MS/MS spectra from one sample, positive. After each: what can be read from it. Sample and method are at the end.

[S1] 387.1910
67.8978 ... 51
83.0492 ... 49 = C5H7O+
175.0145 ... 206
231.0761 ... 93 = C12H11N2O3+
275.0654 ... 204 = C13H11N2O5+
284.1276 ... 69 = C17H18NO3+
331.1283 ... 999 = C17H19N2O5+ loss of C4H8
Call: Best ion formula, uncertain: C21H27N2O5+. This scan alone may not settle the call. Eluted at 17.4 min.

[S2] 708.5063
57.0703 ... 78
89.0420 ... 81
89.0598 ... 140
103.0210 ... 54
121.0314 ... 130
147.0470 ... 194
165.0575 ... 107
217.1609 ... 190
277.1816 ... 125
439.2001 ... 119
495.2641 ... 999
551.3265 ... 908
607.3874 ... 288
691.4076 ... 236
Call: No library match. Formula: undetermined. Small ions: 89.0598 C4H9O2+, 57.0703 C4H9+. Eluted at 17.6 min.

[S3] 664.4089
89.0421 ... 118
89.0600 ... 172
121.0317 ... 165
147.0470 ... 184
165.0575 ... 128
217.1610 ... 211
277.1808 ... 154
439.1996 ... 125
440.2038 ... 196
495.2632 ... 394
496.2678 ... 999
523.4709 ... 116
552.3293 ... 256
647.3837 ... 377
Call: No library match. Formula: undetermined. Mass differences fit NH3 to 647.3837. Small ions: 89.0600 C4H9O2+. Possible markers: 89.0600 (polyethylene glycol unit). Eluted at 17.6 min.

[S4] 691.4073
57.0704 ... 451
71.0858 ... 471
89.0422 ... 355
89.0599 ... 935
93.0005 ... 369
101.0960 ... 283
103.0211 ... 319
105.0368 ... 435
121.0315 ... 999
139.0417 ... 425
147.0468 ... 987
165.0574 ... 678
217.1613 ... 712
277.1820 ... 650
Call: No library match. Formula: undetermined. Small ions: 101.0960 C6H13O+, 89.0599 C4H9O2+, 71.0858 C5H11+, 57.0704 C4H9+. Possible markers: 89.0599 (polyethylene glycol unit). Eluted at 17.5 min.

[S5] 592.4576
109.1012 ... 58 = C8H13+
124.0060 ... 193 = C2H6NO3S+
258.2418 ... 103 = C15H32NO2+
334.2394 ... 999 = C17H36NO3S+
352.2491 ... 117
574.4458 ... 210
Call: [M+H]+ of C32H65NO6S; a weak lead is CC(C)CCCCCCCCCCCC(O)C(CS(=O)(=O)O)NC(=O)C(O)CCCCCCCCCCC(C)C or something close to it. Likely class: Fatty Acyls. Eluted at 17.4 min.
Chance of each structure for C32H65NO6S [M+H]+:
  CC(C)CCCCCCCCCCCC(O)C(CS(=O)(=O)O)NC(=O)C(O)CCCCCCCCCCC(C)C 0.23
  CCCCCCCCCCCCCCC(O)C(CS(=O)(=O)O)NC(=O)C(O)CCCCCCCCCCCCC 0.10
  not listed 0.67

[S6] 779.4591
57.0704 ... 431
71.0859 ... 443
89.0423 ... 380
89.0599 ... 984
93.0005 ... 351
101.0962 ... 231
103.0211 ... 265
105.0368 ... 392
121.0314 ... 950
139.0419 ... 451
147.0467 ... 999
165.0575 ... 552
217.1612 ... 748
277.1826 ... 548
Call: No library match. Formula: undetermined. Small ions: 101.0962 C6H13O+, 89.0599 C4H9O2+, 71.0859 C5H11+, 57.0704 C4H9+. Possible markers: 89.0599 (polyethylene glycol unit). Eluted at 17.4 min.

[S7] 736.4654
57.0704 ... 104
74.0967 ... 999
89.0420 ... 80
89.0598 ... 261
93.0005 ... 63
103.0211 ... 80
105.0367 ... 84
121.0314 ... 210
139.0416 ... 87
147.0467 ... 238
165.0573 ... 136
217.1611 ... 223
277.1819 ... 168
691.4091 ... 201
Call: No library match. Formula: undetermined. Mass differences fit C2H7N to 691.4091. Small ions: 89.0598 C4H9O2+, 74.0967 C4H12N+, 57.0704 C4H9+. Possible markers: 89.0598 (polyethylene glycol unit). Eluted at 17.5 min.

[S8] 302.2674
57.0703 ... 29 = C4H9+
102.0550 ... 126 = C4H8NO2+
116.0704 ... 379 = C5H10NO2+
275.1732 ... 23
284.2560 ... 19
302.2675 ... 999 = precursor
Call: [M+H]+ of C17H35NO3; a weak lead is CCCCCCCCCCCCCNC(C(=O)O)C(C)O or something close to it. Eluted at 17.4 min.
Chance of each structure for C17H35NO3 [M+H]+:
  CCCCCCCCCCCCCNC(C(=O)O)C(C)O 0.59
  3-hydroxy-2-(tetradecylamino)propanoic acid, CCCCCCCCCCCCCCNC(CO)C(=O)O 0.04
  not listed 0.37

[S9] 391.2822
57.0703 ... 46 = C4H9+
71.0858 ... 95 = C5H11+
145.1008 ... 161 = C11H13+
149.0226 ... 309 = C8H5O3+
149.1319 ... 49 = C11H17+
215.1789 ... 84 = C16H23+
309.2563 ... 999 = C23H33+ loss of CH6O4
337.2492 ... 204
355.2612 ... 556
Call: [M+H]+ of C24H38O4; a weak lead is 12-Ketolithocholic acid, CC(CCC(=O)O)C1CCC2C3CCC4CC(O)CCC4(C)C3CC(=O)C12C or something close to it. Likely class: Steroids and steroid derivatives. Eluted at 17.4 min.
Chance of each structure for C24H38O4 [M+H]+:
  12-Ketolithocholic acid, CC(CCC(=O)O)C1CCC2C3CCC4CC(O)CCC4(C)C3CC(=O)C12C 0.49
  7beta-Hydroxy-12-oxo-5beta-cholan-24-oic Acid, CC(CCC(=O)O)C1CCC2C3C(O)CC4CCCCC4(C)C3CC(=O)C12C 0.09
  CC(CC(O)C(=O)O)C1CCC2C3CCC4CCCCC4(C)C3CC(=O)C12C 0.03
  not listed 0.39

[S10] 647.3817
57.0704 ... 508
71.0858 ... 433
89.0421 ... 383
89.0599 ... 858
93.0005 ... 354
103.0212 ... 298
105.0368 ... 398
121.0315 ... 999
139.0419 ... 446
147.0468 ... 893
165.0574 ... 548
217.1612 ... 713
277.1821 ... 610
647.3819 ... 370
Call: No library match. Formula: undetermined. Small ions: 89.0599 C4H9O2+, 71.0858 C5H11+, 57.0704 C4H9+. Possible markers: 89.0599 (polyethylene glycol unit). Eluted at 17.6 min.

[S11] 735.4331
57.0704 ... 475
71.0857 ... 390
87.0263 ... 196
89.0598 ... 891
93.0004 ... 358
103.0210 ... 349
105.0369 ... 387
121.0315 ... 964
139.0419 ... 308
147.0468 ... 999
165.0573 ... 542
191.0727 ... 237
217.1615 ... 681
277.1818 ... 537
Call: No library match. Formula: undetermined. Small ions: 89.0598 C4H9O2+, 71.0857 C5H11+, 57.0704 C4H9+. Possible markers: 89.0598 (polyethylene glycol unit). Eluted at 17.4 min.

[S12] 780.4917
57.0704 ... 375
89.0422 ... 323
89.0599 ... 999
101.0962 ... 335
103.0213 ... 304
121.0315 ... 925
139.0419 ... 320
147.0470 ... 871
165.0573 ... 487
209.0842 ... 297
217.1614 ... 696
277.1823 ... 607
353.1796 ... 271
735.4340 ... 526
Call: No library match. Formula: undetermined. Small ions: 101.0962 C6H13O+, 89.0599 C4H9O2+, 57.0704 C4H9+. Possible markers: 89.0599 (polyethylene glycol unit). Eluted at 17.4 min.

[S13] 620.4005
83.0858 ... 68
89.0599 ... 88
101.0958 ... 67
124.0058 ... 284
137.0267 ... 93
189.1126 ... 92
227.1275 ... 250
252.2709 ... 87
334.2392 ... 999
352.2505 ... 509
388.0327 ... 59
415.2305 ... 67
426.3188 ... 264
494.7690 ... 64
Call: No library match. Formula: undetermined. Small ions: 101.0958 C6H13O+, 89.0599 C4H9O2+, 83.0858 C6H11+. Eluted at 17.6 min.

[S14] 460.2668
74.0967 ... 109 = C4H12N+
119.0854 ... 999 = C9H11+
135.0800 ... 679 = C9H11O+
Call: Best ion formula, uncertain: C26H38NO6+. This scan alone may not settle the call. Eluted at 17.6 min.

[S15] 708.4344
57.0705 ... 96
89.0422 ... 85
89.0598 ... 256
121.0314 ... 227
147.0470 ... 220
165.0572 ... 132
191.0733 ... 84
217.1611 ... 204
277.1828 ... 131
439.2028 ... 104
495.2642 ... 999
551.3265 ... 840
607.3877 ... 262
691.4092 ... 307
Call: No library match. Formula: undetermined. Mass differences fit NH3 to 691.4092. Small ions: 89.0598 C4H9O2+. Possible markers: 89.0598 (polyethylene glycol unit). Eluted at 17.5 min.

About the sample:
Sample origin: Polaribacter dokdonensis
Instrument: Q Exactive Plus
Preparation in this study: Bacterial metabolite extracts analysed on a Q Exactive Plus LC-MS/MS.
Material: bacterial metabolite extract
Setting: Wadden Sea isolate
Data set: microbeMASST submission MPI Bremen
Keywords: Bacteria, Metabolite extract
